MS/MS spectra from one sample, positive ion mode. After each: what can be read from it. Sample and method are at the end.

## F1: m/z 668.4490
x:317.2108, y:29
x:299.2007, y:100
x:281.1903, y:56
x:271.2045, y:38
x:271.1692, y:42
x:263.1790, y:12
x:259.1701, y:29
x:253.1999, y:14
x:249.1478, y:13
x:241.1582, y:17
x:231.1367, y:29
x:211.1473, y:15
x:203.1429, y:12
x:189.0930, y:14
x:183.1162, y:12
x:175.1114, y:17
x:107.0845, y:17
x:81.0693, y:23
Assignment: Tentative composition C40H62NO7+. Observed at 690 s.
Assigned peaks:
- 81.0693 C6H9+
- 175.1114 C12H15O+
- 183.1162 C14H15+
- 203.1429 C14H19O+
- 211.1473 C16H19+
- 241.1582 C17H21O+
- 249.1478 C15H21O3+
- 259.1701 C17H23O2+
- 263.1790 C20H23+
- 271.1692 C18H23O2+
- 271.2045 C19H27O+
- 281.1903 C20H25O+
- 299.2007 C20H27O2+
- 317.2108 C20H29O3+

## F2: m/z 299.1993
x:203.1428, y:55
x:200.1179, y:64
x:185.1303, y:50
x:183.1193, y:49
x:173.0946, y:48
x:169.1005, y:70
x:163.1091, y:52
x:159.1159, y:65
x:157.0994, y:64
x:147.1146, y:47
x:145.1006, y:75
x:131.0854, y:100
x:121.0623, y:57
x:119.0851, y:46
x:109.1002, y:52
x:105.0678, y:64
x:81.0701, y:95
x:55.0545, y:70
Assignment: The ion is C20H27O2+. Observed at 690 s.

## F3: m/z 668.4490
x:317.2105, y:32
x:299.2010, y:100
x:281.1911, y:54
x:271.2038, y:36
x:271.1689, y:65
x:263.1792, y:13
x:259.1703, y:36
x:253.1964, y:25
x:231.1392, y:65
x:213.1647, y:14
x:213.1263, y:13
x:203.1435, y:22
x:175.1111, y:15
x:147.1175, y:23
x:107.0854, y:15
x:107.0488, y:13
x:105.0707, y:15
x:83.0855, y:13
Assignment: Tentative composition C40H62NO7+. Observed at 691 s.
Assigned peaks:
- 83.0855 C6H11+
- 105.0707 C8H9+
- 107.0488 C7H7O+
- 107.0854 C8H11+
- 147.1175 C11H15+
- 175.1111 C12H15O+
- 203.1435 C14H19O+
- 213.1647 C16H21+
- 253.1964 C19H25+
- 259.1703 C17H23O2+
- 263.1792 C20H23+
- 271.1689 C18H23O2+
- 281.1911 C20H25O+
- 299.2010 C20H27O2+
- 317.2105 C20H29O3+

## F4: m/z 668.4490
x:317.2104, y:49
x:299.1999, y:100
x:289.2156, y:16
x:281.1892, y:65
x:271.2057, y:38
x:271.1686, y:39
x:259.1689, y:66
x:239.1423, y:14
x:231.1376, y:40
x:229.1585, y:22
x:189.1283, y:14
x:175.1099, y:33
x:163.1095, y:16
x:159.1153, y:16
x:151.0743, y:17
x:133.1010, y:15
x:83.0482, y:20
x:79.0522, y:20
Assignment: Low-mass fragments fit 133.1010 C10H13+. No confident formula. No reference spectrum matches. Observed at 692 s.

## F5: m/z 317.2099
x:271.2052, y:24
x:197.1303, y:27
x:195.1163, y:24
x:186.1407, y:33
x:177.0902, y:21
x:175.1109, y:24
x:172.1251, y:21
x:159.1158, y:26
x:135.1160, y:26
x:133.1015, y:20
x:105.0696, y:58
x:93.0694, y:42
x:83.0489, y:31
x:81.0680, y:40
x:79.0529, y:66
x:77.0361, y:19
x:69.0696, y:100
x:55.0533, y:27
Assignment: The ion is C20H29O3+. Observed at 692 s.

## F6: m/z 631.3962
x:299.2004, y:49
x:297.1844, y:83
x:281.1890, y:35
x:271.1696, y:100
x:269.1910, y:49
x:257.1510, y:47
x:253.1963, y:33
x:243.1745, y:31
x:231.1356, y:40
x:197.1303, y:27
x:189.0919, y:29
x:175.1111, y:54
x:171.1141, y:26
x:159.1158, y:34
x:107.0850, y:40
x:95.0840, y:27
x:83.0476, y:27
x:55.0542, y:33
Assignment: C40H55O6+; most likely C40H54O6 as [M+H]+. No structure assigned. This scan alone may not settle the call. Observed at 692 s.
Assigned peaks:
- 55.0542 C4H7+
- 107.0850 C8H11+
- 175.1111 C12H15O+
- 189.0919 C12H13O2+
- 243.1745 C17H23O+
- 253.1963 C19H25+
- 269.1910 C19H25O+
- 271.1696 C18H23O2+
- 281.1890 C20H25O+
- 297.1844 C20H25O2+
- 299.2004 C20H27O2+

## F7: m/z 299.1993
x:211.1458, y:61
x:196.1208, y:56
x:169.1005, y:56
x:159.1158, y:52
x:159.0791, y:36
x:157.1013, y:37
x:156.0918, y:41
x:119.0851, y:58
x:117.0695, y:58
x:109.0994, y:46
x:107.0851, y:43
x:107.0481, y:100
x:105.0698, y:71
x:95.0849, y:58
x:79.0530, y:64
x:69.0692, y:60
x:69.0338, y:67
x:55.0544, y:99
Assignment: The ion is C20H27O2+. Observed at 692 s.

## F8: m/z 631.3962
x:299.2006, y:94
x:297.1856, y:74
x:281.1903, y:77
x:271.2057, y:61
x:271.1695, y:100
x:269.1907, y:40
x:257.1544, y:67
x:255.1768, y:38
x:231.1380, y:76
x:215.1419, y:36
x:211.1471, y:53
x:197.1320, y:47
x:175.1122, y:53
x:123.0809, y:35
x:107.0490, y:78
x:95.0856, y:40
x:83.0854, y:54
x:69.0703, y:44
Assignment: Tentative composition C40H55O6+. This scan alone may not settle the call. Observed at 693 s.
Assigned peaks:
- 69.0703 C5H9+
- 83.0854 C6H11+
- 95.0856 C7H11+
- 107.0490 C7H7O+
- 123.0809 C8H11O+
- 175.1122 C12H15O+
- 197.1320 C15H17+
- 231.1380 C15H19O2+
- 257.1544 C17H21O2+
- 269.1907 C19H25O+
- 271.1695 C18H23O2+
- 271.2057 C19H27O+
- 281.1903 C20H25O+
- 297.1856 C20H25O2+
- 299.2006 C20H27O2+

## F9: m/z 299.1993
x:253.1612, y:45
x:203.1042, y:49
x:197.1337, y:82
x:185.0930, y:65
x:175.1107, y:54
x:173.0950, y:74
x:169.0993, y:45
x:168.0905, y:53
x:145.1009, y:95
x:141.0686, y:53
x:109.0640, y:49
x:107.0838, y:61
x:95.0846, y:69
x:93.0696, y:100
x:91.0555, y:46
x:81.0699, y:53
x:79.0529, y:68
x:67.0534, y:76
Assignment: The ion is C20H27O2+. Observed at 693 s.

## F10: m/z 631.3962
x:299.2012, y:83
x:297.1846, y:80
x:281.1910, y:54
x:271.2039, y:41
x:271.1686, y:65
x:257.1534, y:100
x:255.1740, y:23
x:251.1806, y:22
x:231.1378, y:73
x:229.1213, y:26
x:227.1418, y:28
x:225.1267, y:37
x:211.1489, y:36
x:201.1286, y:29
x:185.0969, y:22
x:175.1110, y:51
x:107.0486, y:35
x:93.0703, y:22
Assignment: C40H55O6+; most likely C40H54O6 as [M+H]+. No structure assigned. This scan alone may not settle the call. Observed at 694 s.
Assigned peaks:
- 93.0703 C7H9+
- 107.0486 C7H7O+
- 175.1110 C12H15O+
- 185.0969 C13H13O+
- 211.1489 C16H19+
- 225.1267 C16H17O+
- 231.1378 C15H19O2+
- 251.1806 C19H23+
- 255.1740 C18H23O+
- 257.1534 C17H21O2+
- 271.1686 C18H23O2+
- 281.1910 C20H25O+
- 297.1846 C20H25O2+
- 299.2012 C20H27O2+

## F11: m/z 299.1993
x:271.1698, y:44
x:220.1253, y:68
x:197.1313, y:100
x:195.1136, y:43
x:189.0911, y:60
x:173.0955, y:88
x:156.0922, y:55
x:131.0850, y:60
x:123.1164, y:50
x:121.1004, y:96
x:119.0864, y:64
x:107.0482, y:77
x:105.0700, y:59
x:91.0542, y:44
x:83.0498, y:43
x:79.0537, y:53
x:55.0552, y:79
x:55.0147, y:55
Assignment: Tentative composition C20H27O2+. Observed at 695 s.
Assigned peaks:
- 55.0552 C4H7+
- 79.0537 C6H7+
- 83.0498 C5H7O+
- 91.0542 C7H7+
- 105.0700 C8H9+
- 119.0864 C9H11+
- 121.1004 C9H13+
- 123.1164 C9H15+
- 131.0850 C10H11+
- 173.0955 C12H13O+
- 189.0911 C12H13O2+
- 220.1253 C17H16+•
- 271.1698 C18H23O2+ loss of C2H4
Ranked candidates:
- Norethynodrel, C#CC1(O)CCC2C3CCC4=C(CCC(=O)C4)C3CCC21C as [M+H]+ 0.24
- 15-deoxy-PGJ2, CCCCCC=CC=C1C(=O)C=CC1CC=CCCCC(=O)O as [M+H-H2O]+ 0.05
- none of these 0.71

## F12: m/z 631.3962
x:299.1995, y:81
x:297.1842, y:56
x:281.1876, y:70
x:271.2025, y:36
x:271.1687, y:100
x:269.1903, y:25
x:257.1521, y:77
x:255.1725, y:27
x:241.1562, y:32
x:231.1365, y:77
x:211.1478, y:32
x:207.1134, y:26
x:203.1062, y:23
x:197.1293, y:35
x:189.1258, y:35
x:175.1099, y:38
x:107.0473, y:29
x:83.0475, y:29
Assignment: Tentative composition C40H55O6+. This scan alone may not settle the call. Observed at 695 s.

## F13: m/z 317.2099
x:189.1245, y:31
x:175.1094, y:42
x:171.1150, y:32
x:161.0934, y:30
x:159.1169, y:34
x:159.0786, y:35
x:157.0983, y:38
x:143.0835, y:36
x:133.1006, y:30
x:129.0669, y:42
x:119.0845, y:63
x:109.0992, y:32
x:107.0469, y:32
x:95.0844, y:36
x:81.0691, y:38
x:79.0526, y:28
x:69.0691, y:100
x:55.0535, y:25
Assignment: The ion is C20H29O3+. Some main peaks are unassigned, so the spectrum may be mixed. Observed at 695 s.

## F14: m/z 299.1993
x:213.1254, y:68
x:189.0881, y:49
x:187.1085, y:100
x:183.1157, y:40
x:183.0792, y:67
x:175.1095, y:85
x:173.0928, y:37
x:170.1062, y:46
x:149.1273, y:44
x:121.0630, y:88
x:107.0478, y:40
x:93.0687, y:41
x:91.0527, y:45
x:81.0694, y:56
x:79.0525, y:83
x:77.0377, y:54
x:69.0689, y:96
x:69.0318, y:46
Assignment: Tentative composition C20H27O2+. Some main peaks are unassigned, so the spectrum may be mixed. Observed at 696 s.

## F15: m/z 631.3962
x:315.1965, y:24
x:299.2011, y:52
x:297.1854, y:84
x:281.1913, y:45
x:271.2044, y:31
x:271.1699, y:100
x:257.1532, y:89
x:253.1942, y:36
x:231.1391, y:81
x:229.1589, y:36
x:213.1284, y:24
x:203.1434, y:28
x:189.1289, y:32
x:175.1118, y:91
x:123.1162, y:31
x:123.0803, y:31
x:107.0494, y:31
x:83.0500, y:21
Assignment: Tentative composition C40H55O6+. Observed at 696 s.
Assigned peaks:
- 83.0500 C5H7O+
- 107.0494 C7H7O+
- 123.0803 C8H11O+
- 123.1162 C9H15+
- 175.1118 C12H15O+
- 203.1434 C14H19O+
- 213.1284 C15H17O+
- 229.1589 C16H21O+
- 231.1391 C15H19O2+
- 253.1942 C19H25+
- 257.1532 C17H21O2+
- 271.1699 C18H23O2+
- 281.1913 C20H25O+
- 297.1854 C20H25O2+
- 299.2011 C20H27O2+
- 315.1965 C20H27O3+

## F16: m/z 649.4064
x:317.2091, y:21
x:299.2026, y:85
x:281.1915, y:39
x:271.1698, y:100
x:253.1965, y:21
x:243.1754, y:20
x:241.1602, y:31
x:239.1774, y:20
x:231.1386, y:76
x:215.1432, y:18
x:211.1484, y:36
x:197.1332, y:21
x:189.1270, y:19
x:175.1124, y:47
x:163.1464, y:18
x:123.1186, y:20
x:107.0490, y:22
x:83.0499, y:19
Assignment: Tentative composition C40H57O7+. Another ion of the same compound would help confirm this. Observed at 697 s.
Assigned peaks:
- 83.0499 C5H7O+
- 107.0490 C7H7O+
- 175.1124 C12H15O+
- 189.1270 C13H17O+
- 197.1332 C15H17+
- 211.1484 C16H19+
- 215.1432 C15H19O+
- 231.1386 C15H19O2+
- 243.1754 C17H23O+
- 271.1698 C18H23O2+

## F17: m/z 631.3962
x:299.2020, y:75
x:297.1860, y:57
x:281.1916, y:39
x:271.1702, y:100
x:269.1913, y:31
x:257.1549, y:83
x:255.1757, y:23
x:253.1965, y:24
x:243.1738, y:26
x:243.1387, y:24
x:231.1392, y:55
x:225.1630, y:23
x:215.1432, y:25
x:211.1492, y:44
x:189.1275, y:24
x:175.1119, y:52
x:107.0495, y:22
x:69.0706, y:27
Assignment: Tentative composition C40H55O6+. Observed at 697 s.
Assigned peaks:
- 69.0706 C5H9+
- 107.0495 C7H7O+
- 175.1119 C12H15O+
- 189.1275 C13H17O+
- 211.1492 C16H19+
- 215.1432 C15H19O+
- 225.1630 C17H21+
- 243.1387 C16H19O2+
- 243.1738 C17H23O+
- 257.1549 C17H21O2+
- 269.1913 C19H25O+
- 271.1702 C18H23O2+
- 297.1860 C20H25O2+
- 299.2020 C20H27O2+

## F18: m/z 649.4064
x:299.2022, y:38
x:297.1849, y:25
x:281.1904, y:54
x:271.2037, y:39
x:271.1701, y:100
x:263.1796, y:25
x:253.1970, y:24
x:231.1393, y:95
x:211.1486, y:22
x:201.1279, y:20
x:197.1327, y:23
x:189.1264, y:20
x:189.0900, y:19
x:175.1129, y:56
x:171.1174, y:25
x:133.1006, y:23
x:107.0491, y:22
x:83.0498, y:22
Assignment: Tentative composition C40H57O7+. Another ion of the same compound would help confirm this. Observed at 698 s.
Assigned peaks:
- 83.0498 C5H7O+
- 107.0491 C7H7O+
- 133.1006 C10H13+
- 171.1174 C13H15+
- 197.1327 C15H17+
- 201.1279 C14H17O+
- 211.1486 C16H19+
- 263.1796 C20H23+
- 271.1701 C18H23O2+
- 281.1904 C20H25O+
- 297.1849 C20H25O2+

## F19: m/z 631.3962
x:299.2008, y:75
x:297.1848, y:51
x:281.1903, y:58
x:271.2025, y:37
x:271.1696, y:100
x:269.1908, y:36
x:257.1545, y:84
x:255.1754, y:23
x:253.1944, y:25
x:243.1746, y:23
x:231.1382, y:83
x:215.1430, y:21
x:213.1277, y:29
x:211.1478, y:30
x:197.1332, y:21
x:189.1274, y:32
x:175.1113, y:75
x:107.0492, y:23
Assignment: Tentative composition C40H55O6+. This scan alone may not settle the call. Observed at 698 s.
Assigned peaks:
- 107.0492 C7H7O+
- 175.1113 C12H15O+
- 189.1274 C13H17O+
- 197.1332 C15H17+
- 211.1478 C16H19+
- 213.1277 C15H17O+
- 215.1430 C15H19O+
- 231.1382 C15H19O2+
- 243.1746 C17H23O+
- 253.1944 C19H25+
- 255.1754 C18H23O+
- 257.1545 C17H21O2+
- 269.1908 C19H25O+
- 271.1696 C18H23O2+
- 281.1903 C20H25O+
- 297.1848 C20H25O2+
- 299.2008 C20H27O2+

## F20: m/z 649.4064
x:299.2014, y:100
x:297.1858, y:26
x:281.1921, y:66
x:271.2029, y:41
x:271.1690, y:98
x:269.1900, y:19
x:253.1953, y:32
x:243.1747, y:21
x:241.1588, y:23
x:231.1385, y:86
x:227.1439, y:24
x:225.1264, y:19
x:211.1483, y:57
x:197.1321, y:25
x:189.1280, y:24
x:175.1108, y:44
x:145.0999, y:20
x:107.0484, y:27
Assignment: Tentative composition C40H57O7+. Another ion of the same compound would help confirm this. Observed at 699 s.
Assigned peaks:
- 107.0484 C7H7O+
- 175.1108 C12H15O+
- 189.1280 C13H17O+
- 197.1321 C15H17+
- 211.1483 C16H19+
- 227.1439 C16H19O+
- 231.1385 C15H19O2+
- 241.1588 C17H21O+
- 243.1747 C17H23O+
- 253.1953 C19H25+
- 269.1900 C19H25O+
- 271.1690 C18H23O2+
- 297.1858 C20H25O2+
- 299.2014 C20H27O2+

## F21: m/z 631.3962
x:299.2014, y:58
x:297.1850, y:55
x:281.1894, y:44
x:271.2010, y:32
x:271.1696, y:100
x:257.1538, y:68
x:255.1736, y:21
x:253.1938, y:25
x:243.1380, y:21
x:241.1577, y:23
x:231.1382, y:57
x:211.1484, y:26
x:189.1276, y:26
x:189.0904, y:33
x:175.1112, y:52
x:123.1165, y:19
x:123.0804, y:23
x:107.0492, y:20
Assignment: Tentative composition C40H55O6+. This scan alone may not settle the call. Observed at 699 s.
Assigned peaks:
- 107.0492 C7H7O+
- 123.0804 C8H11O+
- 123.1165 C9H15+
- 175.1112 C12H15O+
- 189.0904 C12H13O2+
- 189.1276 C13H17O+
- 211.1484 C16H19+
- 231.1382 C15H19O2+
- 241.1577 C17H21O+
- 243.1380 C16H19O2+
- 255.1736 C18H23O+
- 257.1538 C17H21O2+
- 271.1696 C18H23O2+
- 281.1894 C20H25O+
- 297.1850 C20H25O2+
- 299.2014 C20H27O2+

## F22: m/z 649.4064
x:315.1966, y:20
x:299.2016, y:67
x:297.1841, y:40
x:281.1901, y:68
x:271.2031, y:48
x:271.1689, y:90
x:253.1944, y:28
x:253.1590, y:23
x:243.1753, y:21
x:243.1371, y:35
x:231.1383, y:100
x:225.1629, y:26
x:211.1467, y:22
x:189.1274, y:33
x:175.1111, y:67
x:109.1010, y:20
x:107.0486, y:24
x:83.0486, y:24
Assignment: Tentative composition C40H57O7+. Another ion of the same compound would help confirm this. Observed at 700 s.
Assigned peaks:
- 83.0486 C5H7O+
- 107.0486 C7H7O+
- 109.1010 C8H13+
- 175.1111 C12H15O+
- 189.1274 C13H17O+
- 225.1629 C17H21+
- 231.1383 C15H19O2+
- 243.1371 C16H19O2+
- 243.1753 C17H23O+
- 253.1590 C18H21O+
- 253.1944 C19H25+
- 271.1689 C18H23O2+
- 281.1901 C20H25O+
- 297.1841 C20H25O2+
- 299.2016 C20H27O2+
- 315.1966 C20H27O3+

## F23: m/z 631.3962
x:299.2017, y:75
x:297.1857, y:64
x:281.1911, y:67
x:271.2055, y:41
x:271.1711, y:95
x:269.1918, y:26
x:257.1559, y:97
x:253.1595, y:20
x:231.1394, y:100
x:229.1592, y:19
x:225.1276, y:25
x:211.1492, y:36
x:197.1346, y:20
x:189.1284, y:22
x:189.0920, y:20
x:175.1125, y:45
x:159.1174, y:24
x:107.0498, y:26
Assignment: Tentative composition C40H55O6+. This scan alone may not settle the call. Observed at 700 s.
Assigned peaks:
- 107.0498 C7H7O+
- 159.1174 C12H15+
- 175.1125 C12H15O+
- 189.0920 C12H13O2+
- 189.1284 C13H17O+
- 225.1276 C16H17O+
- 229.1592 C16H21O+
- 253.1595 C18H21O+
- 271.2055 C19H27O+
- 281.1911 C20H25O+
- 297.1857 C20H25O2+
- 299.2017 C20H27O2+

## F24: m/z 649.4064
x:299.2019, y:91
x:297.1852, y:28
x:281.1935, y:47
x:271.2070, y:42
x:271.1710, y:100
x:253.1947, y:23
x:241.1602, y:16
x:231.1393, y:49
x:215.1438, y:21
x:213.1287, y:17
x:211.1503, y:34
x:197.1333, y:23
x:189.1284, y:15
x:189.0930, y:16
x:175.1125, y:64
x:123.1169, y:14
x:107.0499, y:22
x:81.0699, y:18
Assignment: Tentative composition C40H57O7+. Another ion of the same compound would help confirm this. Observed at 701 s.
Assigned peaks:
- 81.0699 C6H9+
- 107.0499 C7H7O+
- 123.1169 C9H15+
- 175.1125 C12H15O+
- 189.1284 C13H17O+
- 197.1333 C15H17+
- 215.1438 C15H19O+
- 253.1947 C19H25+
- 271.2070 C19H27O+
- 297.1852 C20H25O2+
- 299.2019 C20H27O2+

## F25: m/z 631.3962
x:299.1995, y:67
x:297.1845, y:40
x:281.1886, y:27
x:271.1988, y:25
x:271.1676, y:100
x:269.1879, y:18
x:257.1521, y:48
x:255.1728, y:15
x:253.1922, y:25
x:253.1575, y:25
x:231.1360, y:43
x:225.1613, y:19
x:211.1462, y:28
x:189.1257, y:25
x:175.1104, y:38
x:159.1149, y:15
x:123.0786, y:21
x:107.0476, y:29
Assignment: Tentative composition C40H55O6+. This scan alone may not settle the call. Observed at 701 s.

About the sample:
Species: Sandwithia guyanensis
Mass spectrometer: 6520 Quadrupole Time-of-Flight LC/MS
Preparation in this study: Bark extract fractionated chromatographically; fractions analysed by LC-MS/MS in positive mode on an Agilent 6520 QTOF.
Study design: Untargeted LC-MS/MS profiling of a Sandwithia guyanensis bark extract and its chromatographic fractions. The runs are fractions of one extract, so no group comparison is designed.
Sample: fraction: F14; material: bark
Title: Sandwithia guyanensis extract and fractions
